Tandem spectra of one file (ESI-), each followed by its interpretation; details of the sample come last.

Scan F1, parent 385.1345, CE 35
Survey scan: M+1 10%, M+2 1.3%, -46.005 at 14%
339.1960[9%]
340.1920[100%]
Composition C14H25O12-; not identified further. Another ion of the same compound would help confirm this. Much of the strong signal is not assigned to this ion. tR 1325 s.

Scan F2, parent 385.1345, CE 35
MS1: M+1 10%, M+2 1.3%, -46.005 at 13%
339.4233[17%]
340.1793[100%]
Composition C14H25O12-; not identified further. Another ion of the same compound would help confirm this. Much of the strong signal is not assigned to this ion. tR 1327 s.

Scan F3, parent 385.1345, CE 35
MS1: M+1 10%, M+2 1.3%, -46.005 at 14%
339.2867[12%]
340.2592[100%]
Composition C14H25O12-; not identified further. Another ion of the same compound would help confirm this. Much of the strong signal is not assigned to this ion. tR 1329 s.

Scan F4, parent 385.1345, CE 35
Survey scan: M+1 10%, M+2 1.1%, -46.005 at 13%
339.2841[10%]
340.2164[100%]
Composition C14H25O12-; not identified further. Another ion of the same compound would help confirm this. Much of the strong signal is not assigned to this ion. tR 1331 s.

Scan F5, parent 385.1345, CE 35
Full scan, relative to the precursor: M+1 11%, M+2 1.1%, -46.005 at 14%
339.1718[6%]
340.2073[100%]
Composition C14H25O12-; not identified further. Another ion of the same compound would help confirm this. Much of the strong signal is not assigned to this ion. tR 1333 s.

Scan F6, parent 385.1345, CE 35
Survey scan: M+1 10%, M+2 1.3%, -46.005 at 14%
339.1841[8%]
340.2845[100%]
Composition C14H25O12-; not identified further. Another ion of the same compound would help confirm this. Much of the strong signal is not assigned to this ion. tR 1336 s.

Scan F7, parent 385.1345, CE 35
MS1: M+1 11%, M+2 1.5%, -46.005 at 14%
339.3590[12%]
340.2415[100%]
Composition C14H25O12-; not identified further. Another ion of the same compound would help confirm this. Much of the strong signal is not assigned to this ion. tR 1338 s.

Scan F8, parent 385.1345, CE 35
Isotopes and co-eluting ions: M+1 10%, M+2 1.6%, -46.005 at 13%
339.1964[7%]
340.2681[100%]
Composition C14H25O12-; not identified further. Another ion of the same compound would help confirm this. Much of the strong signal is not assigned to this ion. tR 1340 s.

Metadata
Listed for the study as a whole: Petroselinum crispum, blank sample
Acquired on: LTQ-FT (Thermo Fisher Scientific)
Run details: tissue: shoot; organism: Petroselinum crispum; cultivar: Paramount
Dataset: LC-MS analysis of parsley
